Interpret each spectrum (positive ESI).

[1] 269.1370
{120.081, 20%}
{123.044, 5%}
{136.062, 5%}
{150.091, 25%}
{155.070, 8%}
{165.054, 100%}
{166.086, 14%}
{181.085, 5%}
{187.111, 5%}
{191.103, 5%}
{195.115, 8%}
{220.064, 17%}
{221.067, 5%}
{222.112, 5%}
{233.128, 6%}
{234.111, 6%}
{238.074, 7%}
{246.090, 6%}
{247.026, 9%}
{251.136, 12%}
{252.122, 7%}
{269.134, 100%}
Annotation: Low-mass fragments fit 155.070 C8H11O3+, 150.091 C9H12NO+, 136.062 C5H6N5+, 120.081 C8H10N+. Often a marker: 120.081 (phenylalanine immonium); isomers are possible. Eluted at 2.9 min.

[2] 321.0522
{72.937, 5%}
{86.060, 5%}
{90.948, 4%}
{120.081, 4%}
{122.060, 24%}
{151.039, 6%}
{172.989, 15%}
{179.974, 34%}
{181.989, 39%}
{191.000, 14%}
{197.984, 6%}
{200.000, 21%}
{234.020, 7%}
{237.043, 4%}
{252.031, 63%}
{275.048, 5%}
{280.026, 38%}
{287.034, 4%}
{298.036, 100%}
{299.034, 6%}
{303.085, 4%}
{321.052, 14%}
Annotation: Likely iron adduct ion: FeC13H17N2O4+. Eluted at 2.8 min.

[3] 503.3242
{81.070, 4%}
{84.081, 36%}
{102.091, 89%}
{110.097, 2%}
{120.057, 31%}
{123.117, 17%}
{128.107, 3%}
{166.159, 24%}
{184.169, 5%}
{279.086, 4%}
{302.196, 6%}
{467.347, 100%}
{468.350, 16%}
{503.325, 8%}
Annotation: Neutral losses: HCl to 467.347. Low-mass fragments fit 166.159 C11H20N+, 123.117 C9H15+, 102.091 C5H12NO+, 84.081 C5H10N+. Often a marker: 84.081 (lysine or pipecolate immonium); isomers are possible. Eluted at 2.9 min.

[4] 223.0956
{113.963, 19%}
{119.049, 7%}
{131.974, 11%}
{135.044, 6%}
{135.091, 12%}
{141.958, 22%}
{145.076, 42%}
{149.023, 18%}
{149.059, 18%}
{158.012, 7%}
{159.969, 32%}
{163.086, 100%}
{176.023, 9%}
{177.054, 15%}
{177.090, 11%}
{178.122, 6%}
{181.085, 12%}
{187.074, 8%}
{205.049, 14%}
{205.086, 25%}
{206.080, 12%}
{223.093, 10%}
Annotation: C12H15O4+; most likely C12H14O4 as [M+H]+. No structure assigned. Much of the strong signal is not assigned to this ion. Eluted at 2.8 min.

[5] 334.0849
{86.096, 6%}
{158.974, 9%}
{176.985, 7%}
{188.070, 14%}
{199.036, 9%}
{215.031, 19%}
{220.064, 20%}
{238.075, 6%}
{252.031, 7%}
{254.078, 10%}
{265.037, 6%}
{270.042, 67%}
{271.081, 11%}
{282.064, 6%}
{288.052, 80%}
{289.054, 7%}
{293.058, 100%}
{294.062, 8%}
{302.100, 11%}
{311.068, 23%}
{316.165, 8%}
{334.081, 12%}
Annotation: Low-mass fragments fit 86.096 C5H12N+. Eluted at 2.9 min.

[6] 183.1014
{72.937, 8%}
{93.070, 8%} "C7H9+ (loss of C3H6O3)"
{95.049, 13%} "C6H7O+ (loss of C4H8O2)"
{95.085, 9%} "C7H11+ (loss of C3H4O3)"
{105.070, 28%} "C8H9+ (loss of C2H6O3)"
{109.065, 16%} "C7H9O+ (loss of C3H6O2)"
{113.964, 44%}
{119.085, 17%} "C9H11+ (loss of CH2O2 + H2O)"
{123.044, 27%} "C7H7O2+ (loss of C3H8O)"
{123.080, 15%} "C8H11O+ (loss of C2H4O2)"
{125.060, 21%} "C7H9O2+ (loss of C3H6O)"
{131.974, 23%}
{137.096, 31%} "C9H13O+ (loss of CH2O2)"
{139.075, 28%} "C8H11O2+ (loss of C2H4O)"
{141.958, 12%}
{147.080, 16%} "C10H11O+ (loss of 2 H2O)"
{155.070, 8%} "C8H11O3+ (loss of C2H4)"
{159.969, 17%}
{165.091, 27%} "C10H13O2+ (loss of H2O)"
{166.085, 7%}
{167.070, 16%} "C9H11O3+ (loss of CH4)"
{183.101, 100%} "C10H15O3+ precursor"
Annotation: Composition C10H15O3+; not identified further. Eluted at 2.9 min.

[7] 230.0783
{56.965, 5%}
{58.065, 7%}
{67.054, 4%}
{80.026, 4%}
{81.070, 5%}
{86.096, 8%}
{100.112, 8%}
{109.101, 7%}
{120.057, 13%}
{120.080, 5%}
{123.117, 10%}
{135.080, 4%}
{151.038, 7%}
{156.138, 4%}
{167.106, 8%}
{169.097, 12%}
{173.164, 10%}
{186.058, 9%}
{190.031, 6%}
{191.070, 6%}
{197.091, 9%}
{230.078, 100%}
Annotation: Composition C11H13NNaO3+; not identified further. Another ion of the same compound would help confirm this. Eluted at 2.9 min.

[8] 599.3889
{81.070, 8%} "C6H9+"
{84.081, 41%} "C5H10N+"
{102.091, 66%} "C5H12NO+"
{115.039, 5%} "C5H7O3+"
{123.117, 35%} "C9H15+"
{128.107, 6%} "C7H14NO+"
{159.065, 15%} "C7H11O4+"
{166.159, 12%} "C11H20N+"
{184.169, 73%} "C11H22NO+"
{202.107, 17%} "C9H16NO4+"
{216.123, 96%} "C10H18NO4+"
{217.126, 5%}
{227.138, 5%} "C11H19N2O3+"
{242.138, 7%} "C12H20NO4+"
{245.149, 5%} "C11H21N2O4+"
{285.180, 12%} "C14H25N2O4+"
{298.200, 46%} "C16H28NO4+"
{299.204, 4%}
{302.195, 10%} "C15H28NO5+"
{385.269, 14%} "C20H37N2O5+"
{499.300, 10%} "C25H43N2O8+"
{599.389, 100%} "C31H55N2O9+ precursor"
Annotation: Ion formula probably C31H55N2O9+. Eluted at 2.9 min.

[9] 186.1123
{57.070, 100%} "C4H9+"
{58.073, 3%}
{83.085, 6%} "C6H11+"
{85.028, 44%} "C4H5O2+"
{85.065, 9%} "C5H9O+"
{102.055, 80%} "C4H8NO2+ (loss of C5H8O)"
{102.091, 89%} "C5H12NO+ (loss of C4H4O2)"
{103.058, 2%}
{103.094, 3%}
{104.034, 10%} "C3H6NO3+ (loss of C6H10)"
{186.112, 4%} "C9H16NO3+ precursor"
Annotation: C9H16NO3+; most likely C9H15NO3 as [M+H]+. No structure assigned. Eluted at 2.9 min.
Chance of each structure for C9H15NO3 [M+H]+: CC(=O)CC(=O)NC(=O)CC(C)C (in silico): 7% | 2-methyl-N-(3-oxobutanoyl)butanamide, CCC(C)C(=O)NC(=O)CC(C)=O: 6% | N-(3-oxobutanoyl)pentanamide, CCCCC(=O)NC(=O)CC(C)=O: 4% | none of these: 83%

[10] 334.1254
{158.974, 8%}
{161.057, 8%} "C8H10NaO2+"
{199.036, 84%} "C10H8NaO3+"
{210.065, 6%}
{213.052, 41%} "C11H10NaO3+"
{215.031, 6%} "C10H8NaO4+"
{228.075, 49%} "C12H13NaO3+•"
{229.079, 5%}
{252.032, 6%}
{254.078, 73%}
{255.082, 6%}
{270.042, 65%}
{270.072, 15%}
{271.081, 93%}
{272.088, 37%} "C13H15NNaO4+ (loss of C2H6O2)"
{288.052, 76%}
{289.054, 6%}
{293.058, 100%}
{294.061, 8%}
{302.099, 28%} "C14H17NNaO5+ (loss of CH4O)"
{311.068, 28%}
{334.126, 23%} "C15H21NNaO6+ precursor"
Annotation: Ion formula probably C15H21NNaO6+. Eluted at 2.8 min.

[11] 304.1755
{69.033, 3%}
{99.044, 3%}
{113.059, 100%} "C6H9O2+"
{114.063, 3%}
{121.028, 11%} "C7H5O2+"
{125.059, 3%}
{139.039, 4%} "C7H7O3+"
{151.039, 2%}
{153.054, 30%} "C8H9O3+"
{177.054, 6%}
{195.065, 2%}
{199.054, 2%}
{254.070, 6%}
{282.064, 5%}
Annotation: Tentatively C=C(C)C(=O)OCCOCCOCCOC(=O)C(=C)C (C14H22O6, [M+NH4]+). Eluted at 2.8 min.
Chance of each structure for C14H22O6 [M+NH4]+: C=C(C)C(=O)OCCOCCOCCOC(=O)C(=C)C: 52% | 8-[2-(2-methylprop-2-enoyloxy)ethoxy]-8-oxooctanoic acid, C=C(C)C(=O)OCCOC(=O)CCCCCCC(=O)O: 3% | C=C(C)C(=O)OC(C)OCCOC(C)OC(=O)C(=C)C: 3% | none of these: 42%

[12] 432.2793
{87.044, 6%} "C4H7O2+"
{89.060, 100%} "C4H9O2+"
{90.063, 3%}
{107.070, 3%}
{131.070, 2%}
{133.086, 59%} "C6H13O3+"
{134.089, 2%}
{177.112, 15%} "C8H17O4+"
{220.064, 3%}
{221.067, 2%}
{221.139, 3%}
{271.205, 3%}
{415.253, 17%} "C18H39O10+ (loss of NH3)"
Annotation: Likely Nonaethylene glycol, OCCOCCOCCOCCOCCOCCOCCOCCOCCO (C18H38O10, [M+NH4]+). Class: Organooxygen compounds. Eluted at 2.9 min.
Chance of each structure for C18H38O10 [M+NH4]+: Nonaethylene glycol, OCCOCCOCCOCCOCCOCCOCCOCCOCCO: 88% | none of these: 12%

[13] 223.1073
{113.964, 20%}
{119.049, 8%} "C8H7O+"
{131.974, 10%}
{135.091, 11%} "C8H11N2+ (loss of C3H4O3)"
{141.958, 19%}
{145.076, 41%} "C9H9N2+ (loss of C2H6O3)"
{149.023, 17%} "C8H5O3+ (loss of C3H10N2)"
{149.059, 21%} "C9H9O2+ (loss of C2H6N2O)"
{158.012, 10%}
{159.969, 31%}
{163.086, 100%} "C9H11N2O+ (loss of C2H4O2)"
{176.023, 11%}
{177.054, 14%} "C10H9O3+ (loss of CH6N2)"
{177.090, 11%}
{178.122, 13%}
{181.085, 11%} "C10H13O3+ (loss of CH2N2)"
{183.101, 8%} "C10H15O3+ (loss of CN2)"
{187.074, 8%}
{205.049, 16%}
{205.086, 26%}
{205.100, 8%}
{206.080, 12%} "C11H12NO3+ (loss of NH3)"
Annotation: C11H15N2O3+; most likely C11H14N2O3 as [M+H]+. No structure assigned. Eluted at 2.8 min.

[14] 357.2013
{72.081, 15%} "C4H10N+"
{87.044, 12%} "C4H7O2+"
{89.060, 10%} "C4H9O2+"
{114.091, 30%} "C6H12NO+"
{133.065, 12%} "C9H9O+"
{144.102, 38%} "C7H14NO2+"
{151.075, 12%} "C9H11O2+"
{159.080, 12%} "C11H11O+"
{161.059, 39%} "C10H9O2+"
{163.075, 11%} "C10H11O2+"
{176.070, 16%} "C10H10NO2+"
{177.054, 13%} "C10H9O3+"
{178.086, 9%} "C10H12NO2+"
{179.070, 12%} "C10H11O3+"
{187.075, 28%} "C12H11O2+"
{202.086, 18%}
{205.086, 18%}
{208.096, 73%} "C11H14NO3+"
{249.099, 9%}
{255.004, 10%}
{280.117, 100%} "C14H18NO5+ (loss of C3H11NO)"
{297.992, 14%}
Annotation: Ion formula probably C17H29N2O6+. Eluted at 2.8 min.

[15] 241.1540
{56.965, 1%}
{57.070, 1%} "C4H9+"
{86.060, 6%} "C4H8NO+"
{138.128, 2%} "C9H16N+"
{151.073, 4%}
{153.090, 2%} "C9H13O2+ (loss of C3H8N2O)"
{163.033, 1%}
{177.091, 2%} "C11H13O2+ (loss of CH8N2O)"
{180.102, 1%} "C10H14NO2+ (loss of C2H7NO)"
{181.086, 2%} "C10H13O3+ (loss of C2H8N2)"
{184.084, 3%} "C8H12N2O3+•"
{196.133, 23%} "C11H18NO2+ (loss of CH3NO)"
{197.137, 1%}
{197.164, 3%} "C11H21N2O+ (loss of CO2)"
{198.112, 14%} "C10H16NO3+ (loss of C2H5N)"
{199.116, 11%}
{200.118, 2%}
{206.081, 2%}
{213.159, 10%} "C11H21N2O2+ (loss of CO)"
{223.087, 2%}
{224.128, 5%} "C12H18NO3+ (loss of NH3)"
{241.154, 100%} "C12H21N2O3+ precursor"
Annotation: Ion formula probably C12H21N2O3+. Eluted at 2.9 min.

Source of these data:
Sample origin: Alternaria
MS platform: Q Exactive
Preparation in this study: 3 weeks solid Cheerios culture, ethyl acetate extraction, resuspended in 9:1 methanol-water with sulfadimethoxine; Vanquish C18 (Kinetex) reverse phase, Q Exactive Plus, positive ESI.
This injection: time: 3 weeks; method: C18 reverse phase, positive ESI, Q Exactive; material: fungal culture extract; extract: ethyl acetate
Data set: Chemical and Genetic Fungal Diversity
